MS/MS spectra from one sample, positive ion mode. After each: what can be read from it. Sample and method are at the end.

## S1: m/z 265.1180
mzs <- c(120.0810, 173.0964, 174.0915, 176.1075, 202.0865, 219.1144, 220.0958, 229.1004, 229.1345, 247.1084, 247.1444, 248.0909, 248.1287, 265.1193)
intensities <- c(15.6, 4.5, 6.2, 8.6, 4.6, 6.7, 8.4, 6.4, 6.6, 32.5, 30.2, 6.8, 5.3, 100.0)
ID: Fragments with one fitting formula: 120.0810 C8H10N+. Possible markers: 120.0810 (phenylalanine immonium). Eluted at 2.8 min.

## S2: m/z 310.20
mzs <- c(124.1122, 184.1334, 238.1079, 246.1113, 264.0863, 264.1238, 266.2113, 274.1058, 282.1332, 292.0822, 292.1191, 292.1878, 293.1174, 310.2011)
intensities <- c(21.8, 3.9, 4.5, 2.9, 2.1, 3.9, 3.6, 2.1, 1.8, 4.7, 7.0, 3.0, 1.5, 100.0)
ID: Fragments with one fitting formula: 124.1122 C8H14N+. Eluted at 2.8 min.

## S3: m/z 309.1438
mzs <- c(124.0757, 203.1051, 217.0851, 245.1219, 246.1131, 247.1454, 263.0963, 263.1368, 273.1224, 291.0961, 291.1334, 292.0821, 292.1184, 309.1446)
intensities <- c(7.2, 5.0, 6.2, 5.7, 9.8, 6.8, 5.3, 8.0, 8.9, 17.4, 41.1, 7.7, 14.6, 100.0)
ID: Fragments with one fitting formula: 124.0757 C7H10NO+. Eluted at 2.8 min.

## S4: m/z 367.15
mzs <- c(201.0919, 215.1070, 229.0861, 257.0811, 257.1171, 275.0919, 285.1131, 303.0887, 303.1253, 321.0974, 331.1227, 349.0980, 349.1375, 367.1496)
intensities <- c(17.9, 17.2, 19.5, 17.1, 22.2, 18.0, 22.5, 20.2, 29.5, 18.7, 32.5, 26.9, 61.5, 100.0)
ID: Not annotated. Eluted at 2.9 min.

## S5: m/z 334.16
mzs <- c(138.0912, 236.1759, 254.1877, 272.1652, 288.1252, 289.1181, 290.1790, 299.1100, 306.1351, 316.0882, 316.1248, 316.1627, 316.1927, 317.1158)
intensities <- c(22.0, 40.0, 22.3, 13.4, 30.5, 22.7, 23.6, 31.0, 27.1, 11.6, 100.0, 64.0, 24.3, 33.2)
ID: Probably not a sample metabolite as such: calcium adduct ion, CaC13H30N2O3S+. (p = 0.52). Eluted at 2.9 min.

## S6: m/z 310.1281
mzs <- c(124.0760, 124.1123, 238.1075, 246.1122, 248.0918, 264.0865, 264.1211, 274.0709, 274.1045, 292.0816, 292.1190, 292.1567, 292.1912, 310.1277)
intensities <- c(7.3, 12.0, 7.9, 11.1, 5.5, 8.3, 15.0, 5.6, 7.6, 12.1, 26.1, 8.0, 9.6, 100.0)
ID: Fragments with one fitting formula: 124.1123 C8H14N+, 124.0760 C7H10NO+. Eluted at 2.9 min.

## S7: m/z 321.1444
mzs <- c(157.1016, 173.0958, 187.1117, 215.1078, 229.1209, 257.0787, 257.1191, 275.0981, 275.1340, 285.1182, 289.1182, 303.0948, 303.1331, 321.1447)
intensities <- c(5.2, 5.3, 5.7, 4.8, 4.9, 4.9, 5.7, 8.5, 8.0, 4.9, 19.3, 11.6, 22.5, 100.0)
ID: Not annotated. Eluted at 2.9 min.

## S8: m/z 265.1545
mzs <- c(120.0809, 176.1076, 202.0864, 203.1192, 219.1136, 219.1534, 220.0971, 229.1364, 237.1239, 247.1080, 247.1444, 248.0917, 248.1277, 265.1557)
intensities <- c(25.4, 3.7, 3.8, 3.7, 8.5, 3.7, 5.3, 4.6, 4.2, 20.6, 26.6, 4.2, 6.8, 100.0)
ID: Fragments with one fitting formula: 120.0809 C8H10N+. Possible markers: 120.0809 (phenylalanine immonium). Eluted at 2.9 min.

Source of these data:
Source given for the study: environmental samples
MS platform: Q Exactive
Study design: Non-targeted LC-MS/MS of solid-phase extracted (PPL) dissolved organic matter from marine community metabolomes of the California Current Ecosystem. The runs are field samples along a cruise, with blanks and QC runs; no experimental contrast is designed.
Material: seawater dissolved organic matter
Method: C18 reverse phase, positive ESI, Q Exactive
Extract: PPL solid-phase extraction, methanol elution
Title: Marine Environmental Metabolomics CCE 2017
